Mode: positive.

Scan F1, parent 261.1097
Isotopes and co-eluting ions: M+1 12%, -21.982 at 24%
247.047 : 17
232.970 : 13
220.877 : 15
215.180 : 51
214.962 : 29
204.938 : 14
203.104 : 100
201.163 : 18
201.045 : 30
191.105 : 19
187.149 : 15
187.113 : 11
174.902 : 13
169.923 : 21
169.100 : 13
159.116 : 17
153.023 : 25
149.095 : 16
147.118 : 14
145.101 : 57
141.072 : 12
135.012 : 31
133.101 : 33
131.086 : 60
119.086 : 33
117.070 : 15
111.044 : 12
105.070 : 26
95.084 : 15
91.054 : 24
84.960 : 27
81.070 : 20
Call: Ion formula probably C13H18NaO4+. The call may need more than this one scan. Confidence 0.67. RT 11.2 min. Collision energy 32.
Peak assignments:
- 81.070: C6H9+
- 91.054: C7H7+
- 105.070: C8H9+
- 111.044: C6H7O2+
- 117.070: C9H9+
- 119.086: C9H11+
- 131.086: C10H11+
- 133.101: C10H13+
- 145.101: C11H13+
- 147.118: C11H15+
- 149.095: C10H13O+
- 191.105: C10H16NaO2+
- 203.104: C11H16NaO2+

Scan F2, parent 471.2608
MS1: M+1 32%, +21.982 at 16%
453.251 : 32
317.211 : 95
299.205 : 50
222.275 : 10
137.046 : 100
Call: Ion formula probably C25H35N4O5+. This scan alone may not settle the call. Confidence 0.72. RT 11.2 min. Collision energy 32.
Peak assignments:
- 137.046: C5H5N4O+
- 317.211: C20H29O3+
- 453.251: C25H33N4O4+

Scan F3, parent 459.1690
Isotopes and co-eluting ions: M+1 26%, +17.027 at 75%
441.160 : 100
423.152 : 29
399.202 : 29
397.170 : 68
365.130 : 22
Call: Candidate ion formulas, none certain: C22H27N4O5S+ 0.09. Losses from the precursor: H2O to 441.160. RT 11.2 min. Collision energy 32.

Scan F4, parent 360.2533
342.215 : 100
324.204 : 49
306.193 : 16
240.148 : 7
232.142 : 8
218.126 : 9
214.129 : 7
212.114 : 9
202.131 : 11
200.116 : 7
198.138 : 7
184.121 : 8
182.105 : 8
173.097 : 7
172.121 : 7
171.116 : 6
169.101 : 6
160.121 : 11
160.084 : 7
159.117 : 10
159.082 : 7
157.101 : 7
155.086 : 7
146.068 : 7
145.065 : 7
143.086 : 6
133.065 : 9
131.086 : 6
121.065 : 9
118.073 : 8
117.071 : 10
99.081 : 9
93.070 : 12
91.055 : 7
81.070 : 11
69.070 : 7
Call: Ion formula probably C22H34NO3+. This scan alone may not settle the call. Some main peaks are unassigned, so the spectrum may be mixed. The spectrum may be mixed. RT 11.3 min. Collision energy 32.

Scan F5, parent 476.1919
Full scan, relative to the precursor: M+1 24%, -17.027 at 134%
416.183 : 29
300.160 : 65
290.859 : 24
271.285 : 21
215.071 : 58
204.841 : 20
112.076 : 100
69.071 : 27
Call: Likely formula C24H29NO9 ([M+H]+, ion C24H30NO9+). This scan alone may not settle the call. Confidence 0.79. RT 11.3 min. Collision energy 32.
Peak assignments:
- 69.071: C5H9+
- 112.076: C6H10NO+
- 215.071: C13H11O3+
- 300.160: C18H22NO3+
- 416.183: C23H28O7+•

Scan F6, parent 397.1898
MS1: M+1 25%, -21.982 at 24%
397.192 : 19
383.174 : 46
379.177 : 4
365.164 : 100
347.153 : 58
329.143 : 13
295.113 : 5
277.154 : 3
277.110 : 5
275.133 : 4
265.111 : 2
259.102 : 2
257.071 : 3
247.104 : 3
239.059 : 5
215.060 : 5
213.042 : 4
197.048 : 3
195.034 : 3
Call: Losses from the precursor: CH4O to 365.164. RT 11.3 min. Collision energy 32.

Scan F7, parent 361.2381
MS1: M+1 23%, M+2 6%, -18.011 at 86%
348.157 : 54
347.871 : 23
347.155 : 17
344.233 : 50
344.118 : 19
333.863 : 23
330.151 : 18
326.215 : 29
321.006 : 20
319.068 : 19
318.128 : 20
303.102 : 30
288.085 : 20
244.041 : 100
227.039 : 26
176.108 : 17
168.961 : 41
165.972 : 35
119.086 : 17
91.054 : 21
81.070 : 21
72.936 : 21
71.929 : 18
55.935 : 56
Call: Ion formula C22H33O4+; adduct and structure open. This scan alone may not settle the call. Some main peaks are unassigned, so the spectrum may be mixed. RT 11.3 min. Collision energy 32.

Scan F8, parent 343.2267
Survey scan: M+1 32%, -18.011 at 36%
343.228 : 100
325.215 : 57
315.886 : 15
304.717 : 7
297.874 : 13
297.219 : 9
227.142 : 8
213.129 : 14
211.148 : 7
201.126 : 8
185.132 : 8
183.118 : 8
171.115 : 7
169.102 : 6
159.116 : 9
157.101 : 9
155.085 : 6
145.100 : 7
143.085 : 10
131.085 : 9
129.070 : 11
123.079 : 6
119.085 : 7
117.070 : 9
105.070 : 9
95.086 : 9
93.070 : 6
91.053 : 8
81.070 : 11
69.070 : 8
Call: Ion formula C22H31O3+; adduct and structure open. RT 11.3 min. Collision energy 32.

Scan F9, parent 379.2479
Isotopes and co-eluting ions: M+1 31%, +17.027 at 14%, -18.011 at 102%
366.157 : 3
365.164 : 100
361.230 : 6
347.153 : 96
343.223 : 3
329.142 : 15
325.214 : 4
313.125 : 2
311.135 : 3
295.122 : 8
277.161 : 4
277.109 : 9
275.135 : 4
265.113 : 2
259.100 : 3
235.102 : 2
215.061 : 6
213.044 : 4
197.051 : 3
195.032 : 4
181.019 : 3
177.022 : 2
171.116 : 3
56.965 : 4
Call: Ion formula C22H35O5+; adduct and structure open. This scan alone may not settle the call. Some main peaks are unassigned, so the spectrum may be mixed. RT 11.3 min. Collision energy 32.

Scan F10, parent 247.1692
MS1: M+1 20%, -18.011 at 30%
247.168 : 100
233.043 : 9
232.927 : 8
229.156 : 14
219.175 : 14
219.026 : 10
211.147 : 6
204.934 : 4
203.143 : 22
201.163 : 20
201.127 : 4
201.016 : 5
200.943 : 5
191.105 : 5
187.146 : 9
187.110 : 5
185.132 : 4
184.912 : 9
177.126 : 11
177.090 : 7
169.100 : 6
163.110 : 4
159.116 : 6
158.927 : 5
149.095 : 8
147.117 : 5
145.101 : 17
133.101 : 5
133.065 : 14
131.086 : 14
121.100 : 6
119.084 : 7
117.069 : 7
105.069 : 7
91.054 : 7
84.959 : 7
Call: Ion formula C16H23O2+; adduct and structure open. This scan alone may not settle the call. RT 11.3 min. Collision energy 32.

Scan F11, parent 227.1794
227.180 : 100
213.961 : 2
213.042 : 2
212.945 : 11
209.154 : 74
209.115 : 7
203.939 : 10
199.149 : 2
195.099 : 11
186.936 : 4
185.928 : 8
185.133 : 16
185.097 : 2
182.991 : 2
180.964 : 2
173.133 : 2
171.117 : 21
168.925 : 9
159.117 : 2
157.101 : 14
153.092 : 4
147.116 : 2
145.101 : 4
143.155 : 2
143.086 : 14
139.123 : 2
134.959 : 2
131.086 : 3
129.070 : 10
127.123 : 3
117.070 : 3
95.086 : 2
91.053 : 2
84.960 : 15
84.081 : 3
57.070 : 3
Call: Ion formula C17H23+; adduct and structure open. This scan alone may not settle the call. The spectrum may be mixed. RT 11.3 min. Collision energy 32.

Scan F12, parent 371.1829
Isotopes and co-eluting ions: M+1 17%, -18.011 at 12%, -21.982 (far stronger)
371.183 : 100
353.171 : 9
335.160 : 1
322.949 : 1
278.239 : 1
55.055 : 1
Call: Ion formula probably C20H28NaO5+. RT 11.3 min. Collision energy 32.

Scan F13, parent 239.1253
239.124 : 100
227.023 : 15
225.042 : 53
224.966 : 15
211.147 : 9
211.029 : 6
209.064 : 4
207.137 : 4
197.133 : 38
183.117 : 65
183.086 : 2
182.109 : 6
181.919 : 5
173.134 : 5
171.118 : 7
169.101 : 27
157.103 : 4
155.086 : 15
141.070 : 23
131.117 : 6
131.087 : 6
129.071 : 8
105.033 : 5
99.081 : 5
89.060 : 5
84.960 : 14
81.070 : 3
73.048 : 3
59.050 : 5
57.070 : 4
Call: Reads as siloxane background ion. This scan alone may not settle the call. Confidence 0.93. The spectrum may be mixed. RT 11.3 min. Collision energy 32.

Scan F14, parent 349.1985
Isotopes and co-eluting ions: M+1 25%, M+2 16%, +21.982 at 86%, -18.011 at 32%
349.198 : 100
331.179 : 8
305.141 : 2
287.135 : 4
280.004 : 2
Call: Ion formula probably C18H30NaO5+. This scan alone may not settle the call. RT 11.3 min. Collision energy 32.

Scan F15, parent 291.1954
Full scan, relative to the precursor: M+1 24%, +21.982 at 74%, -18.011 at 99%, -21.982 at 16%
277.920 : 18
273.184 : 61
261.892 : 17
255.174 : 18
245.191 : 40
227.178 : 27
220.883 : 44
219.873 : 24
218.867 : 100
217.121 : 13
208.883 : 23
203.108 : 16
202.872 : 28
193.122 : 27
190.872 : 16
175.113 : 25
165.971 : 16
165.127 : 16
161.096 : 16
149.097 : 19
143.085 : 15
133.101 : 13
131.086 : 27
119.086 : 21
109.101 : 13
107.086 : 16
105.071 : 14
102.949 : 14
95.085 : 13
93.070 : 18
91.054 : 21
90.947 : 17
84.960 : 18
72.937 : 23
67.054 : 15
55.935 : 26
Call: Losses from the precursor: 2 H2O to 255.174, CH2O2 to 245.191. Fragments with one fitting formula: 165.127 C11H17O+, 133.101 C10H13+, 131.086 C10H11+, 119.086 C9H11+, 109.101 C8H13+, 107.086 C8H11+, 95.085 C7H11+, 93.070 C7H9+, 91.054 C7H7+, 67.054 C5H7+. RT 11.3 min. Collision energy 32.

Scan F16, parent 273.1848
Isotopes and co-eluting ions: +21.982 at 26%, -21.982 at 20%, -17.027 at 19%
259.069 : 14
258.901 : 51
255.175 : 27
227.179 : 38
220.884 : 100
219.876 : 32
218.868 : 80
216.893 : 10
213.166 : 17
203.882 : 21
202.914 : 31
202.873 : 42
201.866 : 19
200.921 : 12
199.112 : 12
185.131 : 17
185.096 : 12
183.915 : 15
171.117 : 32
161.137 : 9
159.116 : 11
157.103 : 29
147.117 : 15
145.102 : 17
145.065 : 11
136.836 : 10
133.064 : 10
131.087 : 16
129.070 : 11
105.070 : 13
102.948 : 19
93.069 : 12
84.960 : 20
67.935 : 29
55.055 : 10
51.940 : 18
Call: Losses from the precursor: H2O to 255.175, CH2O2 to 227.179. Fragments with one fitting formula: 171.117 C13H15+, 159.116 C12H15+, 147.117 C11H15+, 145.102 C11H13+, 129.070 C10H9+, 105.070 C8H9+, 93.069 C7H9+, 55.055 C4H7+. RT 11.3 min. Collision energy 32.

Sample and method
Sample origin: Homo sapiens
Acquired on: Thermo Q Exactive HF-X Orbitrap
Sample: clinical group: normal semen quality; birth outcome: Not-live birth; material: seminal plasma; seminal quality: NSQ
Study: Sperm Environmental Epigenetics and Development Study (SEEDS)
